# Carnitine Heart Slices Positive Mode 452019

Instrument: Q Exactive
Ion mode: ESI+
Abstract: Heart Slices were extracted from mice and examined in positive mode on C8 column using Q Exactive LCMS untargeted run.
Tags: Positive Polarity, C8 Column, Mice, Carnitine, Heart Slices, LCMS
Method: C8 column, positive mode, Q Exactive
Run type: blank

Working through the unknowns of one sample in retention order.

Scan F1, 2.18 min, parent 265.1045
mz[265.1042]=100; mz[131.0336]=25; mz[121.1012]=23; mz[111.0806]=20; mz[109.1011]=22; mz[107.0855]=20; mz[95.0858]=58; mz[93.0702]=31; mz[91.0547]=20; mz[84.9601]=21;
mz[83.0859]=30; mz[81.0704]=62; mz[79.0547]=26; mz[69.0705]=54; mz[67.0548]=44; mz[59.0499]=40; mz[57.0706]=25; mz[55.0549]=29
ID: Likely formula C12H18O5 ([M+Na]+, ion C12H18NaO5+).
Annotated peaks: 55.0549 C4H7+ | 57.0706 C4H9+ | 59.0499 C3H7O+ | 67.0548 C5H7+ | 69.0705 C5H9+ | 79.0547 C6H7+ | 81.0704 C6H9+ | 83.0859 C6H11+ | 91.0547 C7H7+ | 93.0702 C7H9+ | 95.0858 C7H11+ | 107.0855 C8H11+ | 109.1011 C8H13+ | 111.0806 C7H11O+ | 121.1012 C9H13+ | 131.0336 C5H7O4+ | 265.1042 C12H18NaO5+ precursor

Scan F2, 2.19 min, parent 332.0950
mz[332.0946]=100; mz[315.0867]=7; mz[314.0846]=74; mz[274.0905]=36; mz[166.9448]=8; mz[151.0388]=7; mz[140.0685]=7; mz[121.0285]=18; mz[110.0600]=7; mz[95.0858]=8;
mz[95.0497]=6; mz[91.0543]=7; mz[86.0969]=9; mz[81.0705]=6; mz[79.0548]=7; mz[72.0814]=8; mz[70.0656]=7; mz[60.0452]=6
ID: Tentatively N-acetylneuraminate, CC(=O)NC1C(O)CC(O)(C(=O)O)OC1C(O)C(O)CO or a related isomer (C11H19NO9, [M+Na]+). A better scan would help confirm this.
Structure candidates for C11H19NO9 [M+Na]+, most likely first: 34% N-acetylneuraminate, CC(=O)NC1C(O)CC(O)(C(=O)O)OC1C(O)C(O)CO | 18% CC(=O)NC(C(O)C(O)CO)C1OC(O)(C(=O)O)CC1O | 11% Aceneuramic acid, CC(=O)NC(C(O)CC(=O)C(=O)O)C(O)C(O)C(O)CO | 5% CC(=O)NC1C(O)CC(O)(C(=O)O)OC(C(O)CO)C1O | 4% 3-acetamido-4,6,7,8,9-pentahydroxy-2-oxononanoic acid, CC(=O)NC(C(=O)C(=O)O)C(O)CC(O)C(O)C(O)CO | 28% other
Annotated peaks: 60.0452 C2H6NO+ | 70.0656 C4H8N+ | 72.0814 C4H10N+ | 79.0548 C6H7+ | 81.0705 C6H9+ | 86.0969 C5H12N+ | 91.0543 C7H7+ | 95.0497 C6H7O+ | 95.0858 C7H11+ | 110.0600 C6H8NO+ | 121.0285 C7H5O2+ | 140.0685 C5H11NNaO2+ | 151.0388 C8H7O3+ | 274.0905 C9H17NNaO7+ loss of C2H2O2 | 314.0846 C11H17NNaO8+ loss of H2O | 332.0946 C11H19NNaO9+ precursor

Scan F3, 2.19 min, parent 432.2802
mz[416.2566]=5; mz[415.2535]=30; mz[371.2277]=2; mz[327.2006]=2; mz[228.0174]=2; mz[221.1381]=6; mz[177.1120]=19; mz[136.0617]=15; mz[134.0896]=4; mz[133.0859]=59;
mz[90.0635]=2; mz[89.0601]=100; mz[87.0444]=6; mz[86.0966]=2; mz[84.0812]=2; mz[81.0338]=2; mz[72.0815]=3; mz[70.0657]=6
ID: [M+NH4]+ of C18H38O10, probably Nonaethylene glycol, OCCOCCOCCOCCOCCOCCOCCOCCOCCO. Likely class: Organooxygen compounds.
Structure candidates for C18H38O10 [M+NH4]+, most likely first: 75% Nonaethylene glycol, OCCOCCOCCOCCOCCOCCOCCOCCOCCO | 25% other
Annotated peaks: 87.0444 C4H7O2+ | 89.0601 C4H9O2+ (piece *CCOCCO) | 133.0859 C6H13O3+ (piece *CCOCCOCCO) | 177.1120 C8H17O4+ (piece *CCOCCOCCOCCO) | 221.1381 C10H21O5+ (piece *CCOCCOCCOCCOCCO) | 415.2535 C18H39O10+ loss of NH3

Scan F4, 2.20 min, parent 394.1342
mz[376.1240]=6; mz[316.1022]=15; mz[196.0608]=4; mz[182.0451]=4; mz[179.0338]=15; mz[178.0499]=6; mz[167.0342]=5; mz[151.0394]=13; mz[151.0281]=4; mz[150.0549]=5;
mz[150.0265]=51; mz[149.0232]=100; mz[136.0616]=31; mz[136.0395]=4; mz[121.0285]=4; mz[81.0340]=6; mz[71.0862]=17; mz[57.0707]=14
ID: Likely formula C15H23NO11 ([M+H]+, ion C15H24NO11+).
Structure candidates for C15H23NO11 [M+H]+, most likely first: 18% CC(=O)NC1C(O)CC(O)(C(=O)O)OC1C(OC(C)=O)C(O)COC(C)=O | 4% CC(=O)NC(C(O)CC(=O)C(=O)O)C(O)C(OC(C)=O)C(O)COC(C)=O | 4% CC(=O)NC1C(O)CC(O)(C(=O)O)OC1C(O)C(COC(C)=O)OC(C)=O | 74% other
Annotated peaks: 57.0707 C4H9+ | 71.0862 C5H11+ | 81.0340 C5H5O+ | 121.0285 C7H5O2+ | 136.0616 C4H10NO4+ | 149.0232 C8H5O3+ | 150.0549 C8H8NO2+ | 151.0394 C8H7O3+ | 167.0342 C8H7O4+ | 178.0499 C9H8NO3+ | 179.0338 C9H7O4+ | 196.0608 C9H10NO4+ | 316.1022 C13H18NO8+ loss of C2H6O3 | 376.1240 C15H22NO10+ loss of H2O

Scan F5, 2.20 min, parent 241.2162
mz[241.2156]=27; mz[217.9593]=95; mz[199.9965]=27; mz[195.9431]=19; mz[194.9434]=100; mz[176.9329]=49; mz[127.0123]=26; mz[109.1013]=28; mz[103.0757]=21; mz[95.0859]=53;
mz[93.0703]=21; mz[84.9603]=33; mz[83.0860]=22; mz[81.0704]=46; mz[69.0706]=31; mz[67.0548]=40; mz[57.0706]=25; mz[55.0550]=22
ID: The ion is C15H29O2+.
Annotated peaks: 55.0550 C4H7+ | 57.0706 C4H9+ | 67.0548 C5H7+ | 69.0706 C5H9+ | 81.0704 C6H9+ | 83.0860 C6H11+ | 93.0703 C7H9+ | 95.0859 C7H11+ | 103.0757 C5H11O2+ | 109.1013 C8H13+ | 241.2156 C15H29O2+ precursor

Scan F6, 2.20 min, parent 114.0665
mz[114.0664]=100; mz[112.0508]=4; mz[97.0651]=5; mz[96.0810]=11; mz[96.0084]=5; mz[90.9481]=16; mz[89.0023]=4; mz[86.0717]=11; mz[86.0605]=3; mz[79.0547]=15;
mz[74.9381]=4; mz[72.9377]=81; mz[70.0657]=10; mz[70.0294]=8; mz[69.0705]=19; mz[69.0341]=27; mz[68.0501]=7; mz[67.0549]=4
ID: Best ion formula, uncertain: C4H8N3O+. A better scan would help confirm this.

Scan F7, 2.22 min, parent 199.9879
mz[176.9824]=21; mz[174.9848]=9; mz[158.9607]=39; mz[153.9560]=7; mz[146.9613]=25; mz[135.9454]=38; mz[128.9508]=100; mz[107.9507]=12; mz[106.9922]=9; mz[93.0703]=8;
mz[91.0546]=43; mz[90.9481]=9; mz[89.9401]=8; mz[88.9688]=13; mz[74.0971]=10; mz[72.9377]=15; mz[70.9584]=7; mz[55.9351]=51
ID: Likely iron adduct ion: FeC5H8N2O3+.

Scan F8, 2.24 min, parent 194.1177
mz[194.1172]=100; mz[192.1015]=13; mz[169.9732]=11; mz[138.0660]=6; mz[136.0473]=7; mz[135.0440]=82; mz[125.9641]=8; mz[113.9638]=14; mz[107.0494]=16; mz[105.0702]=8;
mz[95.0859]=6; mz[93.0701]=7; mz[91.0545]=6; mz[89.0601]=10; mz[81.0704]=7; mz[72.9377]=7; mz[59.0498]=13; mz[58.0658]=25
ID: Likely formula C11H15NO2 ([M+H]+, ion C11H16NO2+).
Annotated peaks: 58.0658 C3H8N+ | 59.0498 C3H7O+ | 81.0704 C6H9+ | 91.0545 C7H7+ | 93.0701 C7H9+ | 95.0859 C7H11+ loss of C4H5NO2 | 105.0702 C8H9+ loss of C3H7NO2 | 107.0494 C7H7O+ loss of C4H9NO | 135.0440 C8H7O2+ loss of C3H9N | 194.1172 C11H16NO2+ precursor

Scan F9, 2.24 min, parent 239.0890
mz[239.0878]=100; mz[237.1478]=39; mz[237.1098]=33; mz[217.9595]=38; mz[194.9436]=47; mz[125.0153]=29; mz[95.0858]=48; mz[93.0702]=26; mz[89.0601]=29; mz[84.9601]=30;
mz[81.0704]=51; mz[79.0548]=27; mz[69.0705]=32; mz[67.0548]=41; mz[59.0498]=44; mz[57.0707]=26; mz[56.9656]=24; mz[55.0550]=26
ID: By mass alone: 95.0858 C7H11+, 93.0702 C7H9+, 89.0601 C4H9O2+, 81.0704 C6H9+, 79.0548 C6H7+, 69.0705 C5H9+, 67.0548 C5H7+, 59.0498 C3H7O+, 57.0707 C4H9+, 55.0550 C4H7+. Possible markers: 89.0601 (polyethylene glycol unit).

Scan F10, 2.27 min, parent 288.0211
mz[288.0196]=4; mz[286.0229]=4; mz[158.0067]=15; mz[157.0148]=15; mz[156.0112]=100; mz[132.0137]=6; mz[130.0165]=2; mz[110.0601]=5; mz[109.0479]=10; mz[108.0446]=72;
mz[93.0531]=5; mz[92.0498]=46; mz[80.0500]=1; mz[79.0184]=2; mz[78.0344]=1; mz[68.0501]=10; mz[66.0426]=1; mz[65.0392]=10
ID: Tentatively Cc1onc(NS(=O)(=O)c2ccc(N)cc2)c1Cl (C10H10ClN3O3S, [M+H]+). A better scan would help confirm this.
Structure candidates for C10H10ClN3O3S [M+H]+, most likely first: 60% Cc1onc(NS(=O)(=O)c2ccc(N)cc2)c1Cl | 40% other
Annotated peaks: 65.0392 C5H5+ | 68.0501 C4H6N+ | 92.0498 C6H6N+ | 108.0446 C6H6NO+ | 110.0601 C6H8NO+ | 156.0112 C6H6NO2S+ | 288.0196 C10H11ClN3O3S+ precursor

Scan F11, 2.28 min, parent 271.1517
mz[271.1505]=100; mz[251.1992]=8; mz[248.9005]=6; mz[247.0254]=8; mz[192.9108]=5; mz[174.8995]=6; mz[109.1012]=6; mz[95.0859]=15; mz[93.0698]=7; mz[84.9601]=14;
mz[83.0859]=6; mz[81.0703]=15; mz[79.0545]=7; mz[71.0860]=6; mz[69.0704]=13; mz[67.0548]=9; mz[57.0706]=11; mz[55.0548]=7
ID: By mass alone: 109.1012 C8H13+, 95.0859 C7H11+, 93.0698 C7H9+, 83.0859 C6H11+, 81.0703 C6H9+, 79.0545 C6H7+, 71.0860 C5H11+, 69.0704 C5H9+, 67.0548 C5H7+, 57.0706 C4H9+, 55.0548 C4H7+.

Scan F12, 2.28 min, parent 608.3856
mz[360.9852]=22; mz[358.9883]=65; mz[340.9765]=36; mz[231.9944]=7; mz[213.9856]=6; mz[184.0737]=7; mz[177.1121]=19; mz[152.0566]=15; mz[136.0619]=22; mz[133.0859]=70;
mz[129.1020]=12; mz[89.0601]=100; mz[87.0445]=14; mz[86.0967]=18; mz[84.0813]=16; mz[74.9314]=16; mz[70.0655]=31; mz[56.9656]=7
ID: Best ion formula, uncertain: C26H58NO14+.
Annotated peaks: 87.0445 C4H7O2+ | 89.0601 C4H9O2+ | 133.0859 C6H13O3+ | 152.0566 C4H10NO5+ | 177.1121 C8H17O4+ | 231.9944 C3H6NO11+

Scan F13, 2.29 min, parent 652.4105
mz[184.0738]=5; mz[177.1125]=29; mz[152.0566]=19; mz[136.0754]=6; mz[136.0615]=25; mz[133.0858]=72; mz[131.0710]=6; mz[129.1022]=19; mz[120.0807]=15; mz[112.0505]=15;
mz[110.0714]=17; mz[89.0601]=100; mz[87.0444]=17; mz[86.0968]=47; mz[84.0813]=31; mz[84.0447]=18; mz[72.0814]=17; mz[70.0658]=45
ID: Best ion formula, uncertain: C28H62NO15+. The call may need more than this one scan.
Annotated peaks: 87.0444 C4H7O2+ | 89.0601 C4H9O2+ | 131.0710 C6H11O3+ | 133.0858 C6H13O3+ | 152.0566 C4H10NO5+ | 177.1125 C8H17O4+

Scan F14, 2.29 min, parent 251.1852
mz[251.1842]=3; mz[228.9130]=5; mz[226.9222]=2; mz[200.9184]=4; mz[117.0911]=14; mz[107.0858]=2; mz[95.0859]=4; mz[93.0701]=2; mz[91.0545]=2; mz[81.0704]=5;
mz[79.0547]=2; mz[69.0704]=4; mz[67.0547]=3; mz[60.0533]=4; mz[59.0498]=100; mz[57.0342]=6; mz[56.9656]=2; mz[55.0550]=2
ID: Tentatively Tetrapropylene glycol, CC(O)COC(C)COC(C)COC(C)CO (C12H26O5, [M+H]+). Likely class: Organooxygen compounds.
Structure candidates for C12H26O5 [M+H]+, most likely first: 51% Tetrapropylene glycol, CC(O)COC(C)COC(C)COC(C)CO | 7% CC(O)COCC(C)OC(C)COCC(C)O | 6% 1-[2-[2-(2-hydroxypropoxy)propoxy]propoxy]propan-2-ol, CC(O)COCC(C)OCC(C)OCC(C)O | 4% 3-[3-[3-(3-hydroxypropoxy)propoxy]propoxy]propan-1-ol, OCCCOCCCOCCCOCCCO | 32% other
Annotated peaks: 57.0342 C3H5O+ | 59.0498 C3H7O+ | 81.0704 C6H9+ | 95.0859 C7H11+ | 117.0911 C6H13O2+ | 251.1842 C12H27O5+ precursor

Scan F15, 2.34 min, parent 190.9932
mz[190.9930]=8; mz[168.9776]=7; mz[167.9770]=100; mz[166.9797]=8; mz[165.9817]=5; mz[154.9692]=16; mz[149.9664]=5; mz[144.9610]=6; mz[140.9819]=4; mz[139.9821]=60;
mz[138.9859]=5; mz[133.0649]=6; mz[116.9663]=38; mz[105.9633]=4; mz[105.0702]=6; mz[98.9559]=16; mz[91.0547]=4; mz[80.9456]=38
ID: Reads as inorganic or metal-containing ion.

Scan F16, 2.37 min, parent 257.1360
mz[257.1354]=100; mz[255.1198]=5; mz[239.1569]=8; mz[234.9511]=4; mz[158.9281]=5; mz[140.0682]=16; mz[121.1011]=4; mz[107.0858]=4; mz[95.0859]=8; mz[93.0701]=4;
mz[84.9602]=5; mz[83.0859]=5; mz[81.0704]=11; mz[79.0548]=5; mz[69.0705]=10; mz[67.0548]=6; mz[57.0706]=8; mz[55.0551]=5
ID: By mass alone: 121.1011 C9H13+, 107.0858 C8H11+, 95.0859 C7H11+, 93.0701 C7H9+, 83.0859 C6H11+, 81.0704 C6H9+, 79.0548 C6H7+, 69.0705 C5H9+, 67.0548 C5H7+, 57.0706 C4H9+, 55.0551 C4H7+.

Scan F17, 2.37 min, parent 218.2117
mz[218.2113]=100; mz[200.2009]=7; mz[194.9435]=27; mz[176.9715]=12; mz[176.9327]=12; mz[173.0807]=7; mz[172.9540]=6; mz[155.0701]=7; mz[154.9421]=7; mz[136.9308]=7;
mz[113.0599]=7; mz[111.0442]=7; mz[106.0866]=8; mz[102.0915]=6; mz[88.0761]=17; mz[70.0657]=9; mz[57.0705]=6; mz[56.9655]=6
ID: The ion is C12H28NO2+.

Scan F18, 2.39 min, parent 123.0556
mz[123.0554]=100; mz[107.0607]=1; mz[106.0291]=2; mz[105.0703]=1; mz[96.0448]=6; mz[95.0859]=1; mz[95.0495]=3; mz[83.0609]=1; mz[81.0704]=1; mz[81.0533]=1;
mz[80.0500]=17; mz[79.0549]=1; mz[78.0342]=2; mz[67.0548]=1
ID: Tentatively Nicotinamide, NC(=O)c1cccnc1 or a related isomer (C6H6N2O, [M+H]+). Likely class: Pyridines and derivatives.
Structure candidates for C6H6N2O [M+H]+, most likely first: 42% Nicotinamide, NC(=O)c1cccnc1 | 58% other
Annotated peaks: 67.0548 C5H7+ loss of CN2O | 78.0342 C5H4N+ loss of CH3NO | 80.0500 C5H6N+ loss of HNCO | 96.0448 C5H6NO+ loss of HCN | 106.0291 C6H4NO+ loss of NH3 | 123.0554 C6H7N2O+ precursor

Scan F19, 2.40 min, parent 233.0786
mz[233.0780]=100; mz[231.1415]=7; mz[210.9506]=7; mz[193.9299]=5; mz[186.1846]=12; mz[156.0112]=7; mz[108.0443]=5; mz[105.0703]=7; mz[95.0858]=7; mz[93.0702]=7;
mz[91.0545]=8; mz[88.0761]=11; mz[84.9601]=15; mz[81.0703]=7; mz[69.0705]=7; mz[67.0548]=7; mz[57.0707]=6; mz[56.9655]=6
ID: Best ion formula, uncertain: C11H14NaO4+. A better scan would help confirm this.

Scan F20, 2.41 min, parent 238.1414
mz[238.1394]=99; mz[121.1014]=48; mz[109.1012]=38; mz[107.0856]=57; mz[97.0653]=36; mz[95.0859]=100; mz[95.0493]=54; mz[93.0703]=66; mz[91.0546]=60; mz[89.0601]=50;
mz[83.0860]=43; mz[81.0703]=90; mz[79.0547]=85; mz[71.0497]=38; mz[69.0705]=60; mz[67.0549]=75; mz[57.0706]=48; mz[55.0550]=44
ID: By mass alone: 109.1012 C8H13+, 97.0653 C6H9O+, 95.0859 C7H11+, 89.0601 C4H9O2+, 83.0860 C6H11+, 81.0703 C6H9+, 71.0497 C4H7O+, 69.0705 C5H9+, 67.0549 C5H7+, 57.0706 C4H9+, 55.0550 C4H7+. Possible markers: 89.0601 (polyethylene glycol unit).

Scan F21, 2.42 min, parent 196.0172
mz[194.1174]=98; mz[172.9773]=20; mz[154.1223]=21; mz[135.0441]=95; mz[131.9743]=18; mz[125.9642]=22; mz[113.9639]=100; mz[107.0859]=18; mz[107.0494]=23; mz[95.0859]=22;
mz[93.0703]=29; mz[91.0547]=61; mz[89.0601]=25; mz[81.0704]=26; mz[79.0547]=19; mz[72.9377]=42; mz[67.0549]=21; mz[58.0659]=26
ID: By mass alone: 107.0494 C7H7O+, 91.0547 C7H7+, 79.0547 C6H7+. Possible markers: 91.0547 (benzyl or tropylium).

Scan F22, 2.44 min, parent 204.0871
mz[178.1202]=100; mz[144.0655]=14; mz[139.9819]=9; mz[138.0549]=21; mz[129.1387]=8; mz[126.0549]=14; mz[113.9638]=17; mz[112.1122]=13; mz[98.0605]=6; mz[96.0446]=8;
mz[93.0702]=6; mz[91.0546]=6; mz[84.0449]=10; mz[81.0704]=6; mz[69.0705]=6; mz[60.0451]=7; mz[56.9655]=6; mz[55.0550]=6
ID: Best ion formula, uncertain: C8H14NO5+. Much of the strong signal is not assigned to this ion.

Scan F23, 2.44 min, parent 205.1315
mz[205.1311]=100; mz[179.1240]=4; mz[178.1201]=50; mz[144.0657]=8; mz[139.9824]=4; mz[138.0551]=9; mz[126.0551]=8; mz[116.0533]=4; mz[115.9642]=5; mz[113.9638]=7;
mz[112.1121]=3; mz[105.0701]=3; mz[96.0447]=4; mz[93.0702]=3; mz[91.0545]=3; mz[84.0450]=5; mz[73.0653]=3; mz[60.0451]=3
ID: The ion is C10H18N2NaO+. A better scan would help confirm this.
Annotated peaks: 60.0451 C2H6NO+ | 73.0653 C4H9O+ | 84.0450 C4H6NO+ | 91.0545 C7H7+ | 93.0702 C7H9+ | 96.0447 C5H6NO+ | 105.0701 C8H9+ | 112.1121 C7H14N+ loss of C3H4NNaO | 178.1201 C9H17NNaO+ loss of HCN | 205.1311 C10H18N2NaO+ precursor

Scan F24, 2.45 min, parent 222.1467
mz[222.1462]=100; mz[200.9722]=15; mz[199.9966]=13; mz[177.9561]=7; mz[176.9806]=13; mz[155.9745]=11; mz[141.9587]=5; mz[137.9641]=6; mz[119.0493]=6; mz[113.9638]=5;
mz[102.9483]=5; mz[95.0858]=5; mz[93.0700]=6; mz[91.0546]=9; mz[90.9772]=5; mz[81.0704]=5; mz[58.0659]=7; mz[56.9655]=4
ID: Best ion formula, uncertain: C11H21NNaO2+. This ion alone may not settle the call.

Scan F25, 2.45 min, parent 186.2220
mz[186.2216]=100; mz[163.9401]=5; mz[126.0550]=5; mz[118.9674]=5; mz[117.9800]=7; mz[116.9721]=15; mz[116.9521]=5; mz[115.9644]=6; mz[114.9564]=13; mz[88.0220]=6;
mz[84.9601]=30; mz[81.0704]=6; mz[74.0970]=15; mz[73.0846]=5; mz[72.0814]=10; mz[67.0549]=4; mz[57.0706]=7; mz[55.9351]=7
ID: Best ion formula, uncertain: C12H28N+.
